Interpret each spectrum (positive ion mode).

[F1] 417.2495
high (> 50 %)	188.0705 [C11H10NO2+],185.1648 [C10H21N2O+],86.0970 [C5H12N+]
mid (10–50 %)	213.1599 [C11H21N2O2+],205.0971 [C11H13N2O2+]
low (≤ 10 %)	304.1654 [C16H22N3O3+],159.0921 [C10H11N2+],146.0599 [C9H8NO+]
Identity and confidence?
Tentatively CCC(C)C(N)C(=O)NC(C(=O)NC(Cc1c[nH]c2ccccc12)C(=O)O)C(C)C or a related isomer (C22H32N4O4, [M+H]+). (p = 0.52). Observed at 5.0 min.
Chance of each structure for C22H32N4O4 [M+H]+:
CCC(C)C(N)C(=O)NC(C(=O)NC(Cc1c[nH]c2ccccc12)C(=O)O)C(C)C, p=0.14
CCC(C)C(NC(=O)C(N)C(C)C)C(=O)NC(Cc1c[nH]c2ccccc12)C(=O)O, p=0.08
CC(C)CC(N)C(=O)NC(C(=O)NC(Cc1c[nH]c2ccccc12)C(=O)O)C(C)C, p=0.08
not listed, p=0.70

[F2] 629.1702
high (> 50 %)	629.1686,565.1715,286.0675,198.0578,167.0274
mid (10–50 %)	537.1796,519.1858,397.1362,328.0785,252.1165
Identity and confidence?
Unknown. Observed at 5.1 min.

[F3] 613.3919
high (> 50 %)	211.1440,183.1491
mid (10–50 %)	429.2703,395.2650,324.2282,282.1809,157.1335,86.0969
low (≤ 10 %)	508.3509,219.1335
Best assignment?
By mass alone: 157.1335 C8H17N2O+, 86.0969 C5H12N+. Possible markers: 86.0969 (leucine or isoleucine immonium). Formula candidates: C29H53N6O8+, score 0.23. Observed at 5.3 min.

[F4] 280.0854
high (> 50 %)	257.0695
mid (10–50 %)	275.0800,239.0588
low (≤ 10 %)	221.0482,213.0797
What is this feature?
Likely metal adduct ion. (p = 0.57). Observed at 5.8 min.

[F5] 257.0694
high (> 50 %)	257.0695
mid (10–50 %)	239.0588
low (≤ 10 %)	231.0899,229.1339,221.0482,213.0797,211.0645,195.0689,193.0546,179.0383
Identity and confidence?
Precursor loses H2O to 239.0588, 2 H2O to 221.0482, CO2 to 213.0797, CH2O2 to 211.0645. Observed at 5.8 min.

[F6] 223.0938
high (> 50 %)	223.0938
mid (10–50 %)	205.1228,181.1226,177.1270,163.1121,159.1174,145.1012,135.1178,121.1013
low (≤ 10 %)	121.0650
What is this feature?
Ion formula probably C10H16NaO4+. This spectrum alone may not be enough to confirm it. Observed at 5.8 min.

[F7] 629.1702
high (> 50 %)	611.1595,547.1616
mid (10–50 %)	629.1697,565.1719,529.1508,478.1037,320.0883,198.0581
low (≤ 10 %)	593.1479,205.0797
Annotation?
Precursor loses H2O to 611.1595. Formula candidates: C32H29N4O8S+, score 0.16. Observed at 5.8 min.

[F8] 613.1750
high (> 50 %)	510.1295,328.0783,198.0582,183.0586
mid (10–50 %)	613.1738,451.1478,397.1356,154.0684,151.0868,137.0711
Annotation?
By mass alone: 151.0868 C8H11N2O+, 137.0711 C7H9N2O+. Observed at 6.0 min.

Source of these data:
Source given for the study: environmental samples
MS platform: Q Exactive
Preparation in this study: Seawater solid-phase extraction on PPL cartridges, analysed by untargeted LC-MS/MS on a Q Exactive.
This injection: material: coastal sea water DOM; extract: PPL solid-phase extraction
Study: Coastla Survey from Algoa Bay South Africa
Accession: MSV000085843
